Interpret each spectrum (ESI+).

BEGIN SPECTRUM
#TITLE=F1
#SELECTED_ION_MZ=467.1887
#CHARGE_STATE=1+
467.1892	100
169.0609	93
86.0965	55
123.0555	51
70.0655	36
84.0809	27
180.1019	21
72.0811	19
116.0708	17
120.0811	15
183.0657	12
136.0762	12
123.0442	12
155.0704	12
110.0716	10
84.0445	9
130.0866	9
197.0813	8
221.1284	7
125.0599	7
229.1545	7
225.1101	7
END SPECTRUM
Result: Tentative formulas, best first: C19H27N6O8+ 0.41. Fragments with one fitting formula: 169.0609 C7H9N2O3+, 155.0704 C8H11O3+, 136.0762 C8H10NO+, 130.0866 C6H12NO2+, 125.0599 C7H9O2+, 123.0555 C6H7N2O+, 123.0442 C7H7O2+, 120.0811 C8H10N+, 116.0708 C5H10NO2+, 110.0716 C5H8N3+, 86.0965 C5H12N+, 84.0809 C5H10N+, 84.0445 C4H6NO+, 72.0811 C4H10N+, 70.0655 C4H8N+. Commonly read as 120.0811 (phenylalanine immonium), 84.0809 (lysine or pipecolate immonium), 70.0655 (proline immonium), though other structures fit. Retention time: 2.5 min.

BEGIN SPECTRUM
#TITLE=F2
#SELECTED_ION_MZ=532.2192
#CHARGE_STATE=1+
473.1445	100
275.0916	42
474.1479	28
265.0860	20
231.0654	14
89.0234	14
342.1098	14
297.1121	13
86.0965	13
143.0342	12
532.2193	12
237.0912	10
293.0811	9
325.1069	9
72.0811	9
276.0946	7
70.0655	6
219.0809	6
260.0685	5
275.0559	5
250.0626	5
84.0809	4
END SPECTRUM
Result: Tentative formulas, best first: C27H34NO10+ 0.20. Fragments with one fitting formula: 143.0342 C6H7O4+, 89.0234 C3H5O3+, 86.0965 C5H12N+, 72.0811 C4H10N+, 70.0655 C4H8N+. Retention time: 2.5 min.

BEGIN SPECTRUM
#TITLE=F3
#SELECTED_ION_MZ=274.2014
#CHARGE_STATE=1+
223.1329	100
241.1434	96
205.1226	83
97.0649	41 (C6H9O+)
99.0441	39 (C5H7O2+)
95.0856	32 (C7H11+)
259.1540	29
181.0862	28
177.1276	25 (C12H17O+ loss of C2H11NO3)
135.0807	22 (C9H11O+)
239.1277	21
141.0915	21 (C8H13O2+)
111.0806	20 (C7H11O+)
211.1334	20 (C12H19O3+ loss of C2H9NO)
163.1117	20 (C11H15O+)
127.0756	19 (C7H11O2+)
139.0757	18 (C8H11O2+)
95.0492	17 (C6H7O+)
153.0912	17
169.0860	16
193.1228	16 (C12H17O2+ loss of C2H11NO2)
125.0964	15 (C8H13O+)
END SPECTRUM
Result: Tentative composition C14H28NO4+. This scan alone may not settle the call. Retention time: 2.5 min.

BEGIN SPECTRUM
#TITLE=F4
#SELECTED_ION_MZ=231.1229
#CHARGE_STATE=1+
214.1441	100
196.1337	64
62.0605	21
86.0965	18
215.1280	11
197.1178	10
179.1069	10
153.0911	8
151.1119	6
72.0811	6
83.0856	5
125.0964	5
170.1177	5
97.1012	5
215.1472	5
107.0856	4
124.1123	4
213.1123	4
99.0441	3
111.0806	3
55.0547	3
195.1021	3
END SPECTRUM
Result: Fragments with one fitting formula: 170.1177 C9H16NO2+, 151.1119 C10H15O+, 125.0964 C8H13O+, 97.1012 C7H13+, 86.0965 C5H12N+, 83.0856 C6H11+, 72.0811 C4H10N+, 62.0605 C2H8NO+. Commonly read as 86.0965 (leucine or isoleucine immonium), though other structures fit. Retention time: 2.5 min.

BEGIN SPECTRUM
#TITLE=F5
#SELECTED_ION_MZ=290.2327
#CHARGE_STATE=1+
127.0757	100 (C7H11O2+)
209.1540	81 (C13H21O2+ loss of C2H11NO2)
153.0912	39 (C9H13O2+)
99.0441	34 (C5H7O2+)
227.1643	25 (C13H23O3+ loss of C2H9NO)
237.1123	25
191.1434	21 (C13H19O+ loss of C2H13NO3)
255.1227	20
169.0860	19
133.1016	19 (C10H13+)
151.1120	18 (C10H15O+)
83.0493	15 (C5H7O+)
123.0807	15 (C8H11O+)
195.1021	15
109.1013	15 (C8H13+)
173.1329	15 (C13H17+)
99.0805	13 (C6H11O+)
97.0649	12 (C6H9O+)
93.0700	11 (C7H9+)
210.1573	11
71.0495	10 (C4H7O+)
111.0806	10 (C7H11O+)
END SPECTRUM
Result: Tentative composition C15H32NO4+. Retention time: 2.5 min.

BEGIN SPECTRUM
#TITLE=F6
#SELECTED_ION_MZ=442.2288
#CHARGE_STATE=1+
120.0810	100
86.0965	62
170.0602	56 (C11H8NO+)
84.0809	52
159.0917	45
181.1224	36 (C11H17O2+)
227.1278	36 (C12H19O4+)
70.0654	36
129.1025	31
72.0811	29
209.1178	25 (C12H17O3+)
132.0810	23
163.1118	21 (C11H15O+)
116.0707	19
267.1487	17
130.0654	17
263.1490	17 (C12H23O6+)
204.1340	16
101.0598	15 (C5H9O2+)
245.1385	15 (C12H21O5+)
171.0635	12
110.0714	12
END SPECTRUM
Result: Composition C18H36NO11+; not identified further. This scan alone may not settle the call. Retention time: 2.5 min.

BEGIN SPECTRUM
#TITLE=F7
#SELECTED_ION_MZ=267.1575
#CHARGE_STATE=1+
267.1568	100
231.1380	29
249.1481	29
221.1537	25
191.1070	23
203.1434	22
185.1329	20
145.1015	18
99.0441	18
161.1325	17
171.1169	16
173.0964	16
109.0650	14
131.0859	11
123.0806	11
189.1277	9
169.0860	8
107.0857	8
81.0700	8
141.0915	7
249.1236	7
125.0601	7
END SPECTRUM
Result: Mass differences fit H2O to 249.1481. Fragments with one fitting formula: 161.1325 C12H17+, 145.1015 C11H13+, 141.0915 C8H13O2+, 131.0859 C10H11+, 125.0601 C7H9O2+, 123.0806 C8H11O+, 109.0650 C7H9O+, 107.0857 C8H11+, 99.0441 C5H7O2+, 81.0700 C6H9+. Retention time: 2.6 min.

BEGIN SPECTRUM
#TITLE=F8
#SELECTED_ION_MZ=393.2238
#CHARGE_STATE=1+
86.0965	100 (C5H12N+)
128.1072	74 (C7H14NO+)
120.0810	61 (C8H10N+)
273.1809	57 (C13H25N2O4+)
114.0916	49 (C6H12NO+)
72.0811	48 (C4H10N+)
70.0655	48 (C4H8N+)
136.0760	48 (C8H10NO+)
104.0529	41
84.0809	38 (C5H10N+)
149.0235	35 (C8H5O3+)
116.0708	34 (C5H10NO2+)
125.0601	30 (C7H9O2+)
249.1602	28 (C14H21N2O2+)
197.0810	23 (C10H13O4+)
233.0957	22
99.0441	20 (C5H7O2+)
309.1812	20 (C16H25N2O4+ loss of CH8O4)
261.0905	18
188.0744	18
151.0393	18 (C8H7O3+)
56.0500	16 (C3H6N+)
END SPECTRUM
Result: C17H33N2O8+; most likely C17H32N2O8 as [M+H]+. No structure assigned. This scan alone may not settle the call. Retention time: 2.6 min.

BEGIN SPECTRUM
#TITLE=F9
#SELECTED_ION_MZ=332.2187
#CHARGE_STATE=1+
173.1287	100 (C8H17N2O2+)
86.0965	32 (C5H12N+)
201.1239	24 (C9H17N2O3+)
174.1320	9
87.0553	8 (C3H7N2O+)
132.1022	7 (C6H14NO2+)
60.0448	5 (C2H6NO+)
128.1072	3
116.0708	3
202.1276	3
245.1860	2
87.0998	2
END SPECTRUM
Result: Tentatively Ser-Ile-Leu, CCC(C)C(NC(=O)C(N)CO)C(=O)NC(CC(C)C)C(=O)O or a related isomer (C15H29N3O5, [M+H]+). Retention time: 2.6 min.
Structure candidates for C15H29N3O5 [M+H]+, most likely first: Ser-Ile-Ile, CCC(C)C(NC(=O)C(NC(=O)C(N)CO)C(C)CC)C(=O)O 0.16; Ser-Ile-Leu, CCC(C)C(NC(=O)C(N)CO)C(=O)NC(CC(C)C)C(=O)O 0.10; Ser-Leu-Leu, CC(C)CC(NC(=O)C(CC(C)C)NC(=O)C(N)CO)C(=O)O 0.04; Ser-Leu-Ile, CCC(C)C(NC(=O)C(CC(C)C)NC(=O)C(N)CO)C(=O)O 0.04; something else 0.66

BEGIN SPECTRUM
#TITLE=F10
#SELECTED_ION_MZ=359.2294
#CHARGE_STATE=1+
86.0965	100 (C5H12N+)
201.1239	65 (C9H17N2O3+)
70.0654	61 (C4H8N+)
200.1399	50 (C9H18N3O2+)
213.1237	34 (C10H17N2O3+)
217.1336	26 (C13H17N2O+)
120.0810	22 (C8H10N+)
245.1285	19 (C14H17N2O2+)
229.1186	19 (C10H17N2O4+)
116.0708	16 (C5H10NO2+)
183.1131	15 (C9H15N2O2+)
228.1344	11 (C10H18N3O3+)
141.1026	10 (C7H13N2O+)
155.1180	9 (C8H15N2O+)
132.1023	9 (C6H14NO2+)
84.0809	7 (C5H10N+)
156.1019	6 (C8H14NO2+)
247.1287	6 (C10H19N2O5+)
87.0999	5
69.0702	4 (C5H9+)
166.0861	4 (C9H12NO2+)
88.0394	4
END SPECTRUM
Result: Tentatively Asn-Leu-Ile, CCC(C)C(NC(=O)C(CC(C)C)NC(=O)C(N)CC(N)=O)C(=O)O or a related isomer (C16H30N4O5, [M+H]+). Class: Polypeptides. Retention time: 2.6 min.

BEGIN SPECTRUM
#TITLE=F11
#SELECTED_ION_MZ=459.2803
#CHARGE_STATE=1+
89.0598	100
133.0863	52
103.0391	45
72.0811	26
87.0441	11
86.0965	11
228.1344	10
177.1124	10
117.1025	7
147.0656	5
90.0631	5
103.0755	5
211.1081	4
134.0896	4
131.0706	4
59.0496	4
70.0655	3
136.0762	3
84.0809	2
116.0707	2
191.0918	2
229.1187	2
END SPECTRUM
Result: Fragments with one fitting formula: 147.0656 C6H11O4+, 133.0863 C6H13O3+, 117.1025 C5H13N2O+, 103.0391 C4H7O3+, 89.0598 C4H9O2+, 87.0441 C4H7O2+, 86.0965 C5H12N+, 72.0811 C4H10N+. Commonly read as 133.0863 (polyethylene glycol unit), 89.0598 (polyethylene glycol unit), though other structures fit. Retention time: 2.6 min.

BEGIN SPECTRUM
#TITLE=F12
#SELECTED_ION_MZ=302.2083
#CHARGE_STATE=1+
143.1181	100 (C7H15N2O+)
86.0965	68 (C5H12N+)
180.1022	29
267.1227	24
171.1129	23 (C8H15N2O2+)
132.1022	18 (C6H14NO2+)
145.1337	12 (C7H17N2O+)
125.0600	8 (C7H9O2+)
144.1214	8
249.1123	8
99.0441	8 (C5H7O2+)
75.0555	7 (C2H7N2O+)
124.0759	7 (C7H10NO+)
84.0809	6 (C5H10N+)
128.1072	4 (C7H14NO+)
268.1260	4
74.0966	4 (C4H12N+)
141.0913	4 (C8H13O2+)
221.1174	4
126.0915	4
116.0707	4
97.0648	4
END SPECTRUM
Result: Tentative composition C14H28N3O4+. Retention time: 2.6 min.

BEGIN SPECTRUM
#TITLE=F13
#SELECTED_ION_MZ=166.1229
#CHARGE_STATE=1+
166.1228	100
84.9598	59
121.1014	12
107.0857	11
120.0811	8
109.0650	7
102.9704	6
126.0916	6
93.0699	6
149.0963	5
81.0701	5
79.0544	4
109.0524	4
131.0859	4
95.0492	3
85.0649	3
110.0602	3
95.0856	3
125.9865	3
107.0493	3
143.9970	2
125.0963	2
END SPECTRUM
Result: Composition C10H16NO+; not identified further. Retention time: 2.6 min.

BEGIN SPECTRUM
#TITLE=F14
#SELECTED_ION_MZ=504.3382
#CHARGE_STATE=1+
89.0598	100 (C4H9O2+)
133.0863	73 (C6H13O3+)
70.0654	37
86.0966	35
84.0809	27
85.0286	23 (C4H5O2+)
116.0708	20
120.0811	17
135.0808	17 (C9H11O+)
72.0810	14
177.1124	13 (C8H17O4+)
129.1027	13
87.0442	12 (C4H7O2+)
163.0754	11 (C10H11O2+)
84.0445	10
230.1388	9 (C11H20NO4+)
57.0339	9 (C3H5O+)
164.1074	8 (C10H14NO+)
134.0897	8
117.0698	8 (C9H9+)
180.1021	8 (C10H14NO2+)
130.0867	8
END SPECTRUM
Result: Tentative composition C22H50NO11+. Retention time: 2.6 min.

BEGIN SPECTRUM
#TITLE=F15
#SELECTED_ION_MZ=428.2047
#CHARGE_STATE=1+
104.1071	100 (C5H14NO+)
184.0738	97 (C5H15NO4P+)
86.0965	22 (C5H12N+)
428.2052	12 (C17H35NO9P+ precursor)
70.0655	9 (C4H8N+)
116.0709	6 (C5H10NO2+)
105.1105	5
60.0812	5 (C3H10N+)
125.0001	5 (C2H6O4P+)
229.1550	5
410.1938	4 (C17H33NO8P+ loss of H2O)
72.0811	4 (C4H10N+)
84.0809	4
237.1234	4
185.0773	4
120.0811	3
136.0762	3
215.1391	2
245.1384	2
END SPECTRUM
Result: Likely the lipid LPC 9:1;O2 (C17H34NO9P, [M+H]+). Retention time: 2.6 min.

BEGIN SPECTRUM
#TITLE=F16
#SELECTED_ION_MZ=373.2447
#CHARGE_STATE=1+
86.0965	100 (C5H12N+)
243.1341	22 (C11H19N2O4+)
132.1023	21 (C6H14NO2+)
197.1290	19 (C10H17N2O2+)
215.1392	17 (C10H19N2O3+)
242.1500	16 (C11H20N3O3+)
196.1450	13 (C10H18N3O+)
131.1182	8 (C6H15N2O+)
84.0445	8 (C4H6NO+)
129.0662	6 (C5H9N2O2+)
355.2338	6 (C17H31N4O4+ loss of H2O)
225.1232	5 (C11H17N2O3+)
84.0809	5 (C5H10N+)
87.0999	4
70.0655	4 (C4H8N+)
214.1554	4 (C10H20N3O2+)
83.0605	4
224.1395	4
141.0663	3
116.0708	3
69.0702	3
102.0551	3
END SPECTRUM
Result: Tentatively Gln-Leu-Ile, CCC(C)C(NC(=O)C(CC(C)C)NC(=O)C(N)CCC(N)=O)C(=O)O or a related isomer (C17H32N4O5, [M+H]+). Class: Carboxylic acids and derivatives. Retention time: 2.6 min.

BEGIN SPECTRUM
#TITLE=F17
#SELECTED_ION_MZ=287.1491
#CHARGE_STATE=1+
167.0704	100 (C9H11O3+)
59.0496	69 (C3H7O+)
99.0441	60 (C5H7O2+)
163.0754	56
207.1384	55 (C13H19O2+ loss of CH4O4)
195.1022	41 (C11H15O3+ loss of C3H8O3)
107.0493	36 (C7H7O+)
213.1125	34 (C11H17O4+ loss of C3H6O2)
135.0808	20 (C9H11O+)
225.1485	15 (C13H21O3+ loss of CH2O3)
167.1068	15 (C10H15O2+)
109.1013	14 (C8H13+)
149.0962	14 (C10H13O+)
127.1121	13 (C8H15O+)
189.1278	13 (C13H17O+ loss of CH6O5)
109.0650	10 (C7H9O+)
168.0737	10
95.0492	9 (C6H7O+)
211.0966	9 (C11H15O4+ loss of C3H8O2)
235.1330	8
164.0790	8
125.0964	8 (C8H13O+)
END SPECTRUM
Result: C14H23O6+; most likely C14H22O6 as [M+H]+. No structure assigned. Retention time: 2.6 min.

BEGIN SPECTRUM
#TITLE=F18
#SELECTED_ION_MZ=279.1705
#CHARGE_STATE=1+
86.0965	100 (C5H12N+)
120.0810	33 (C8H10N+)
166.0864	11 (C9H12NO2+)
279.1703	5 (C15H23N2O3+ precursor)
87.0999	5
121.0843	3
204.0441	2
END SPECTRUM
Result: Tentatively H-Leu-Phe-OH, CC(C)CC(N)C(=O)NC(Cc1ccccc1)C(=O)O or a related isomer (C15H22N2O3, [M+H]+). Retention time: 2.6 min.
Structure candidates for C15H22N2O3 [M+H]+, most likely first: H-Leu-Phe-OH, CC(C)CC(N)C(=O)NC(Cc1ccccc1)C(=O)O 0.52; H-Ile-Phe, CCC(C)C(N)C(=O)NC(Cc1ccccc1)C(=O)O 0.06; something else 0.42

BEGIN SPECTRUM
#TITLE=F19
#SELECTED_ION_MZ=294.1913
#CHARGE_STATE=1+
209.1176	100 (C12H17O3+ loss of CH11NO3)
278.1500	43
97.0649	40 (C6H9O+)
127.1120	29 (C8H15O+)
79.0545	28 (C6H7+)
125.0599	26 (C7H9O2+)
95.0856	23 (C7H11+)
121.1014	20 (C9H13+)
93.0700	18 (C7H9+)
99.0441	17 (C5H7O2+)
107.0858	17 (C8H11+)
109.1015	16 (C8H13+)
71.0495	16 (C4H7O+)
114.0664	16
138.0554	16
123.0806	15 (C8H11O+)
191.1070	14 (C12H15O2+)
181.1226	14 (C11H17O2+)
155.1070	14 (C9H15O2+)
109.0650	14 (C7H9O+)
163.1119	13 (C11H15O+)
125.0964	13 (C8H13O+)
END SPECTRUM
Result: Tentative composition C13H28NO6+. Retention time: 2.6 min.

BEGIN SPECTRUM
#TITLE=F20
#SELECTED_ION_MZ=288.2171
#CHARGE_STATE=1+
207.1383	100 (C13H19O2+ loss of C2H11NO2)
99.0441	84 (C5H7O2+)
237.1122	64
255.1229	39
195.1021	39
209.1539	38 (C13H21O2+ loss of C2H9NO2)
59.0496	37 (C3H7O+)
127.0757	33 (C7H11O2+)
125.0964	28 (C8H13O+)
225.1486	28 (C13H21O3+ loss of C2H9NO)
167.1068	27
149.0965	26 (C10H13O+)
189.1280	25 (C13H17O+ loss of C2H13NO3)
153.0912	24 (C9H13O2+)
235.1332	23
217.1225	22
101.0598	22 (C5H9O2+)
99.0805	19 (C6H11O+)
93.0700	19 (C7H9+)
135.0808	18 (C9H11O+)
107.0857	18 (C8H11+)
109.0651	18 (C7H9O+)
END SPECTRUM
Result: C15H30NO4+; most likely C15H26O4 as [M+NH4]+. No structure assigned. Retention time: 2.6 min.

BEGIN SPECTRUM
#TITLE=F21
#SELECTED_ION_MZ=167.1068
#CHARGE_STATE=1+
84.9598	100
149.0963	98 (C10H13O+ loss of H2O)
107.0856	85 (C8H11+ loss of C2H4O2)
167.1068	66 (C10H15O2+ precursor)
109.0650	58 (C7H9O+ loss of C3H6O)
121.1014	33 (C9H13+ loss of CH2O2)
81.0701	24 (C6H9+ loss of C4H6O2)
93.0699	19 (C7H9+ loss of C3H6O2)
79.0544	17 (C6H7+ loss of C4H8O2)
131.0859	14 (C10H11+ loss of 2 H2O)
109.1014	13 (C8H13+ loss of C2H2O2)
123.0806	12 (C8H11O+ loss of C2H4O)
102.9703	12
123.1170	11 (C9H15+ loss of CO2)
125.0964	11 (C8H13O+ loss of C2H2O)
150.0996	10
89.0597	10
95.0492	9 (C6H7O+ loss of C4H8O)
71.0494	9 (C4H7O+ loss of C6H8O)
91.0542	9 (C7H7+ loss of C3H8O2)
105.0700	9 (C8H9+ loss of C2H6O2)
97.0649	8 (C6H9O+ loss of C4H6O)
END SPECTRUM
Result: Composition C10H15O2+; not identified further. Retention time: 2.6 min.

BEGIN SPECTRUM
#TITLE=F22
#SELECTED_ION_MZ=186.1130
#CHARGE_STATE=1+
126.0917	100 (C7H12NO+ loss of C2H4O2)
153.0548	75
154.0575	40
125.0600	39 (C7H9O2+ loss of C2H7NO)
186.1129	38 (C9H16NO3+ precursor)
123.0807	28 (C8H11O+ loss of CH5NO2)
85.0286	25 (C4H5O2+)
81.0701	24 (C6H9+)
95.0856	21 (C7H11+ loss of C2H5NO3)
109.0650	19 (C7H9O+ loss of C2H7NO2)
154.0642	19
121.1015	18
125.0964	16 (C8H13O+ loss of CH3NO2)
107.0857	16 (C8H11+ loss of CH5NO3)
126.0632	16
83.0857	15 (C6H11+)
86.0965	15 (C5H12N+)
114.0553	13 (C5H8NO2+ loss of C4H8O)
55.0547	13 (C4H7+)
93.0700	12 (C7H9+ loss of C2H7NO3)
163.9402	11
155.0658	11
END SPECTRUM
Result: Tentative composition C9H16NO3+. Retention time: 2.6 min.

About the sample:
Organism: Homo sapiens
MS platform: Q Exactive
Study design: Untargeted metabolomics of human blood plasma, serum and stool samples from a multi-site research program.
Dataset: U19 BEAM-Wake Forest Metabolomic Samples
Tags: Serum, Plasma, Fecal
MassIVE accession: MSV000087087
